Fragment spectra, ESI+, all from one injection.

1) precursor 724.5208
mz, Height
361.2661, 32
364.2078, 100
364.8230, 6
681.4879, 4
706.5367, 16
Composition C41H75NO7P+; not identified further. This scan alone may not settle the call. Eluted at 82.8 min.

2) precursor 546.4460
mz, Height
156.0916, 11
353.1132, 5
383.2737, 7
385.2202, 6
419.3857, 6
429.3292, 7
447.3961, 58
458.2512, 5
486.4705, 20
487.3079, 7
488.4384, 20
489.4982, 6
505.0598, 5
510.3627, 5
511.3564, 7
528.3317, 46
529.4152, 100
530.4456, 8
Best ion formula, uncertain: C34H60NO4+. Eluted at 82.8 min.

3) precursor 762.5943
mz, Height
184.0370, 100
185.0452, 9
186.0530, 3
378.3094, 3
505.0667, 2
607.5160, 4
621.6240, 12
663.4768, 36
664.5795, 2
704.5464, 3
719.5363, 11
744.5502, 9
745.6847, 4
A weak lead: PC 34:0, C42H84NO8P, [M+H]+. (p = 0.69). Eluted at 83.1 min.
Assigned peaks: 184.0370 C11H6NO2+

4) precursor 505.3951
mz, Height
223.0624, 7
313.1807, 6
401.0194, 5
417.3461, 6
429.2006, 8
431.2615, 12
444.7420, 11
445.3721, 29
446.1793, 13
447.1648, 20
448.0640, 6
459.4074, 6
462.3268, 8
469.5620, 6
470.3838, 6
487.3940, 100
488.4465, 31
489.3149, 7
Best ion formula, uncertain: C30H53N2O4+. Eluted at 83.2 min.

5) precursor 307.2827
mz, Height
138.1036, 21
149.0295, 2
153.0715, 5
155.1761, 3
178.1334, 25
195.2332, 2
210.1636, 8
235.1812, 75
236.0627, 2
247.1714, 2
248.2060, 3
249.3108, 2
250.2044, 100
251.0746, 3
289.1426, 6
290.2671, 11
Composition C18H35N4+; not identified further. This scan alone may not settle the call. Much of the strong signal is not assigned to this ion. Eluted at 83.2 min.

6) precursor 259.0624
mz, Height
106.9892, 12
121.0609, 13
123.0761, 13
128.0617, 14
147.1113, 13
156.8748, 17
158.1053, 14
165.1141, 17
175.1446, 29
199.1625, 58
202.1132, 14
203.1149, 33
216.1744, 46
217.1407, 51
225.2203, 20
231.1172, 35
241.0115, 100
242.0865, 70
Formula: undetermined. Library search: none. Eluted at 83.2 min.

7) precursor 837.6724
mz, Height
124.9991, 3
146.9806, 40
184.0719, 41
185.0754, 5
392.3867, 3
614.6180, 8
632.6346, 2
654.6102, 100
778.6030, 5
Likely the lipid SM 42:1;O2 (C47H95N2O6P, [M+Na]+). (p = 0.80). Eluted at 83.3 min.
Assigned peaks: 778.6030 C44H86NNaO6P+; 654.6102 C42H81NNaO2+; 146.9806 C2H5NaO4P+

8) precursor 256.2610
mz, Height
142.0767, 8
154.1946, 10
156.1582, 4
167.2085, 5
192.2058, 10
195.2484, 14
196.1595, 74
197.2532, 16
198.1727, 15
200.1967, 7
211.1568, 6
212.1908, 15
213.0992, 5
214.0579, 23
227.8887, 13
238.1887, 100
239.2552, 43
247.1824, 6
Best ion formula, uncertain: C16H34NO+. Much of the strong signal is not assigned to this ion. Eluted at 83.3 min.

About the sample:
Organism: Mus musculus
Material: lung
Strain: C57BL/6J
Method: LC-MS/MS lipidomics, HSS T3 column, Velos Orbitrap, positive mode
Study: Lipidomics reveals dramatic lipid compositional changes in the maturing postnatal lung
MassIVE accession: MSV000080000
